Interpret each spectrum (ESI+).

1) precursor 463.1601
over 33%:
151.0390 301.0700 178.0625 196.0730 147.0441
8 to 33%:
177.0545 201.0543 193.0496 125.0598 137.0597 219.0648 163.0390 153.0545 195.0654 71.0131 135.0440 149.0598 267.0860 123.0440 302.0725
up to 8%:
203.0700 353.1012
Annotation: Ion formula probably C23H27O10+. It comes off at 3.4 min.
Peaks: 353.1012 = C20H17O6+ loss of C3H10O4 | 301.0700 = C16H13O6+ loss of C7H14O4 | 267.0860 = C13H15O6+ loss of C10H12O4 | 219.0648 = C12H11O4+ | 203.0700 = C12H11O3+ | 201.0543 = C12H9O3+ | 196.0730 = C10H12O4+• | 195.0654 = C10H11O4+ | 193.0496 = C10H9O4+ | 178.0625 = C10H10O3+• | 177.0545 = C10H9O3+ | 163.0390 = C9H7O3+ | 153.0545 = C8H9O3+ | 151.0390 = C8H7O3+ | 149.0598 = C9H9O2+ | 147.0441 = C9H7O2+ | 137.0597 = C8H9O2+ | 135.0440 = C8H7O2+ | 125.0598 = C7H9O2+ | 123.0440 = C7H7O2+ | 71.0131 = C3H3O2+

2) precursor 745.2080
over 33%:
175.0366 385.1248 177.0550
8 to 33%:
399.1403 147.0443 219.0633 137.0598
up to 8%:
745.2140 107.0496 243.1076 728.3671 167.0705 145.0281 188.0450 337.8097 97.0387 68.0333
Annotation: Fragments with one fitting formula: 137.0598 C8H9O2+, 107.0496 C7H7O+. Formula: undetermined. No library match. It comes off at 4.2 min.

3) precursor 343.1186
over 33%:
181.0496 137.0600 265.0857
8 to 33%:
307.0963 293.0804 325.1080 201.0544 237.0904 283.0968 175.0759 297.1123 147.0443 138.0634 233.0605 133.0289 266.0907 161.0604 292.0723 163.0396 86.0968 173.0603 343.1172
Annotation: Losses from the precursor: H2O to 325.1080, CH2O2 to 297.1123, C2H4O2 to 283.0968. Fragments with one fitting formula: 137.0600 C8H9O2+, 86.0968 C5H12N+. Formula: undetermined. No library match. It comes off at 3.0 min.

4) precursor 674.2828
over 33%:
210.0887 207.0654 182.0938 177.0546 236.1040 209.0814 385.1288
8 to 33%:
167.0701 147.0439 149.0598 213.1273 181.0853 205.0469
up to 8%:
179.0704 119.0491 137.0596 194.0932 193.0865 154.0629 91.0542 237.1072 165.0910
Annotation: Ion formula probably C35H40N5O9+. Another ion of the same compound would help confirm this. It comes off at 3.3 min.
Peaks: 236.1040 = C13H16O4+• | 213.1273 = C15H17O+ | 210.0887 = C11H14O4+• | 207.0654 = C11H11O4+ | 194.0932 = C9H12N3O2+ | 193.0865 = C11H13O3+ | 182.0938 = C10H14O3+• | 181.0853 = C10H13O3+ | 179.0704 = C10H11O3+ | 177.0546 = C10H9O3+ | 167.0701 = C9H11O3+ | 165.0910 = C10H13O2+ | 149.0598 = C9H9O2+ | 147.0439 = C9H7O2+ | 137.0596 = C8H9O2+ | 119.0491 = C8H7O+ | 91.0542 = C7H7+

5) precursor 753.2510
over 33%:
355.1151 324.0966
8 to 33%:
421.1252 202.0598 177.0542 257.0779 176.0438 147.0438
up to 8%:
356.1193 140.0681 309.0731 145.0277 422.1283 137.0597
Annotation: Ranked ion formulas (unconfirmed): C40H42NaO13+ 0.36. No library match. It comes off at 4.3 min.

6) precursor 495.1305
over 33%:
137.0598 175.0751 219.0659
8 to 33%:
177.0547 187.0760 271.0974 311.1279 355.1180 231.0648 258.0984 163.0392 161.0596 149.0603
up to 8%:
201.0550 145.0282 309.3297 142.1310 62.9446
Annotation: Likely calcium adduct ion: CaC17H31N2O10S+. It comes off at 3.1 min.

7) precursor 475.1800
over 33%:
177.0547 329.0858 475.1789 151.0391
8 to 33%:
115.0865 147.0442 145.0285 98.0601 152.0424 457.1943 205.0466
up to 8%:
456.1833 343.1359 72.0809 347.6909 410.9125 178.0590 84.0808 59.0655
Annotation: Fragments with one fitting formula: 115.0865 C5H11N2O+, 98.0601 C5H8NO+, 84.0808 C5H10N+, 72.0809 C4H10N+. Formula: undetermined. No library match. It comes off at 2.7 min.

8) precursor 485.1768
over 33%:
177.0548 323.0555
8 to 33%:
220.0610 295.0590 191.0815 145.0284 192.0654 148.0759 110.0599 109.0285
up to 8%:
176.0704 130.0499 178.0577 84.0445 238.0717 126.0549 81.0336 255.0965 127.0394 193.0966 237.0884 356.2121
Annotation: Fragments with one fitting formula: 130.0499 C5H8NO3+, 126.0549 C6H8NO2+, 110.0599 C6H8NO+, 109.0285 C6H5O2+, 84.0445 C4H6NO+, 81.0336 C5H5O+. Ranked ion formulas (unconfirmed): C21H29N2O11+ 0.45. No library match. It comes off at 2.4 min.

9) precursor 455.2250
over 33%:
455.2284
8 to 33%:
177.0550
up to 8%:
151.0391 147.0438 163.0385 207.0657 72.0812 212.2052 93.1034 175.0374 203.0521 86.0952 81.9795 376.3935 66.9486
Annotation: Fragments with one fitting formula: 72.0812 C4H10N+. Formula: undetermined. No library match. It comes off at 3.1 min.

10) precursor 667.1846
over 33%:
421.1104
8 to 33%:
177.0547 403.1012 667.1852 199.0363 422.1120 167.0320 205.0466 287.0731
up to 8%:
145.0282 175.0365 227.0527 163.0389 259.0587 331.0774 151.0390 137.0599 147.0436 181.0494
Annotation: Tentatively COc1cc(C=CC(=O)OC2C(O)C(CO)OC2(COC(C)=O)OC2OC(COC(C)=O)C(O)C(O)C2OC(C)=O)ccc1O or a related isomer (C28H36O17, [M+Na]+). Class: Carboxylic acids and derivatives. It comes off at 3.4 min.
Peaks: 667.1852 = precursor | 421.1104 = C18H22NaO10+ | 287.0731 = C10H16NaO8+ | 205.0466 = C9H10NaO4+ | 199.0363 = C10H8NaO3+ | 177.0547 = C10H9O3+ | 175.0365 = C8H8NaO3+ | 167.0320 = C6H8NaO4+ | 145.0282 = C9H5O2+

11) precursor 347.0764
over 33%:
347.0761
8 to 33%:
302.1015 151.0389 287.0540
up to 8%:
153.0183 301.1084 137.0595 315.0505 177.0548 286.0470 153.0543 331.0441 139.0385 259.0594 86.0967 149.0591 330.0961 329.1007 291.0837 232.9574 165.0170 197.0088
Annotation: Losses from the precursor: CH4O to 315.0505. Fragments with one fitting formula: 153.0543 C8H9O3+, 86.0967 C5H12N+. Formula: undetermined. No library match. It comes off at 3.3 min.

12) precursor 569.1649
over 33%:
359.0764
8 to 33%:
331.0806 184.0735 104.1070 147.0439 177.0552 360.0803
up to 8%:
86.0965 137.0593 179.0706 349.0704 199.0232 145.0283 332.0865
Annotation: Fragments with one fitting formula: 104.1070 C5H14NO+, 86.0965 C5H12N+. Possible markers: 104.1070 (choline). Formula: undetermined. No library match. It comes off at 4.0 min.

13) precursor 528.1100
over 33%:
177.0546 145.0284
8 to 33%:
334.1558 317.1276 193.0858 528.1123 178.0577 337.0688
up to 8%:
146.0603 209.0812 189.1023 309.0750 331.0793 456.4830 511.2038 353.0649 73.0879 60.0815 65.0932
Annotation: Ranked ion formulas (unconfirmed): C21H26N3O9S2+ 0.32. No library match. It comes off at 2.9 min.

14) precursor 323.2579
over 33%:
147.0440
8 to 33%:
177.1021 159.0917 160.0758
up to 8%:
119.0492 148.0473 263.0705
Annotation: The ion is C20H35O3+. This scan alone may not settle the call. It comes off at 3.7 min.

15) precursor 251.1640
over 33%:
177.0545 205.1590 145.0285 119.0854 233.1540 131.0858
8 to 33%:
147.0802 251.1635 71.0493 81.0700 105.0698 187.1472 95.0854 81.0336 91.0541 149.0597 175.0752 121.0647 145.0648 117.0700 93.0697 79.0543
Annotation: Ion C15H23O3+, likely [M+H]+ of C15H22O3; structure open. It comes off at 3.8 min.
Peaks: 251.1635 = precursor | 233.1540 = C15H21O2+ loss of H2O | 205.1590 = C14H21O+ loss of CH2O2 | 187.1472 = C14H19+ loss of CH2O2 + H2O | 149.0597 = C9H9O2+ loss of C6H14O | 147.0802 = C10H11O+ loss of C5H12O2 | 131.0858 = C10H11+ loss of C5H12O3 | 121.0647 = C8H9O+ loss of C7H14O2 | 119.0854 = C9H11+ loss of C6H12O3 | 117.0700 = C9H9+ loss of C6H14O3 | 105.0698 = C8H9+ loss of C7H14O3 | 95.0854 = C7H11+ loss of C8H12O3 | 93.0697 = C7H9+ loss of C8H14O3 | 91.0541 = C7H7+ loss of C8H16O3 | 81.0700 = C6H9+ loss of C9H14O3 | 81.0336 = C5H5O+ loss of C10H18O2 | 79.0543 = C6H7+ loss of C9H16O3 | 71.0493 = C4H7O+ loss of C11H16O2

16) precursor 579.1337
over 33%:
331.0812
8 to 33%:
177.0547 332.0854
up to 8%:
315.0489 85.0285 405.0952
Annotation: Likely tricin 7-(6-malonylglucoside), COc1cc(-c2cc(=O)c3c(O)cc(OC4OC(COC(=O)CC(=O)O)C(O)C(O)C4O)cc3o2)cc(OC)c1O or a close isomer (C26H26O15, [M+H]+). Class: Flavonoids. It comes off at 3.4 min.
Peaks: 331.0812 = C17H15O7+ | 177.0547 = C10H9O3+
Structure candidates, most likely first: COc1cc(-c2[o+]c3cc(O)cc(O)c3cc2OC2OC(COC(=O)CC(=O)O)C(O)C(O)C2O)cc(OC)c1O as [M]+ 0.19 | tricin 7-(6-malonylglucoside), COc1cc(-c2cc(=O)c3c(O)cc(OC4OC(COC(=O)CC(=O)O)C(O)C(O)C4O)cc3o2)cc(OC)c1O as [M+H]+ 0.10 | something else 0.71

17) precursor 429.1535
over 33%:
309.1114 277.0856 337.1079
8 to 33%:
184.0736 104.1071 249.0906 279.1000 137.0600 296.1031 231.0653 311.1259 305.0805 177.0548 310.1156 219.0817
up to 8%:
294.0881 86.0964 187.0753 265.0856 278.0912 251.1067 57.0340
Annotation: Losses from the precursor: C6H12O6 to 249.0906. Fragments with one fitting formula: 137.0600 C8H9O2+, 104.1071 C5H14NO+, 86.0964 C5H12N+. Possible markers: 104.1071 (choline). Formula: undetermined. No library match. It comes off at 2.7 min.

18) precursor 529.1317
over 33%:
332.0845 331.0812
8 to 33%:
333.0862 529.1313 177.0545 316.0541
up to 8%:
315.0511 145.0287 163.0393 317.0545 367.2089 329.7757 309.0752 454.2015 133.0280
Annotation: Ion formula probably C24H26NaO12+. It comes off at 3.4 min.

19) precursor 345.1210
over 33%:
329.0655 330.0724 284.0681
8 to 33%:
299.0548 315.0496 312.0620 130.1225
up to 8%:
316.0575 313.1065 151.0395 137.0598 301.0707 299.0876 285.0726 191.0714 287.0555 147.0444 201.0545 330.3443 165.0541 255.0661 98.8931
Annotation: Ion formula probably C19H18N2NaO3+. Another ion of the same compound would help confirm this. It comes off at 3.7 min.

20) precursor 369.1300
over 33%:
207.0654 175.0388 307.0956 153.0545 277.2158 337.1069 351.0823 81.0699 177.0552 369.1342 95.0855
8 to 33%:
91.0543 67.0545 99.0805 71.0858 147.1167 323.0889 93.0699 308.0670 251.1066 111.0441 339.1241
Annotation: Ion formula probably C19H22NaO6+. It comes off at 3.8 min.
Peaks: 369.1342 = precursor | 323.0889 = C17H16NaO5+ loss of C2H6O | 251.1066 = C17H15O2+ loss of C2H7NaO4 | 207.0654 = C11H11O4+ loss of C8H11NaO2 | 177.0552 = C10H9O3+ loss of C9H13NaO3 | 175.0388 = C10H7O3+ loss of C9H15NaO3 | 153.0545 = C8H9O3+ | 147.1167 = C11H15+ | 111.0441 = C6H7O2+ | 99.0805 = C6H11O+ | 95.0855 = C7H11+ | 93.0699 = C7H9+ | 91.0543 = C7H7+ | 81.0699 = C6H9+ | 71.0858 = C5H11+ | 67.0545 = C5H7+

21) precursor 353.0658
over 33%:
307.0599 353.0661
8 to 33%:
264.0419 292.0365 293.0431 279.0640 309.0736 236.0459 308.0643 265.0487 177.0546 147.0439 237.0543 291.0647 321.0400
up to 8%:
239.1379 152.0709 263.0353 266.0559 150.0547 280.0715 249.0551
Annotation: Ion C19H13O7+, likely [M+H]+ of C19H12O7; structure open. It comes off at 2.5 min.
Peaks: 353.0661 = precursor | 307.0599 = C18H11O5+ loss of CH2O2 | 291.0647 = C18H11O4+ loss of CH2O3 | 279.0640 = C17H11O4+ loss of C2H2O3 | 265.0487 = C16H9O4+ loss of C3H4O3 | 237.0543 = C15H9O3+ loss of C4H4O4 | 236.0459 = C15H8O3+• | 147.0439 = C9H7O2+

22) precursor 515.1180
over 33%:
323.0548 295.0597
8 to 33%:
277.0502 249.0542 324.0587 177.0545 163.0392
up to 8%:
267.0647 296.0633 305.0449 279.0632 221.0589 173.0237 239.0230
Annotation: Ion C25H23O12+, likely [M+H]+ of C25H22O12; structure open. It comes off at 2.7 min.
Peaks: 323.0548 = C18H11O6+ loss of C7H12O6 | 295.0597 = C17H11O5+ | 277.0502 = C17H9O4+ | 267.0647 = C16H11O4+ | 249.0542 = C16H9O3+ | 221.0589 = C15H9O2+ | 177.0545 = C10H9O3+ | 163.0392 = C9H7O3+

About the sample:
Source given for the study: C57BL/6N
MS platform: Q Exactive
Study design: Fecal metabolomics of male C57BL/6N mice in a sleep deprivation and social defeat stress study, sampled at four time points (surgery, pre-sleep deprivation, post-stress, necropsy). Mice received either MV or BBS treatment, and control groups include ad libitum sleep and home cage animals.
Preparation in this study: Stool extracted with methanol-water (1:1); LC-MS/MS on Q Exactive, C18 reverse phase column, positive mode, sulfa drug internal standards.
Sample metadata: method: C18 reverse phase, positive mode, Q Exactive; material: rodent bedding; time: pre sleep deprivation; extract: methanol-water (1:1); latitude and longitude as deposited: 42.06 N, 87.67 W
Title: ONR Primary - Stool
Keywords: sleep, GNPS, ONR, Stool, Metabolomics
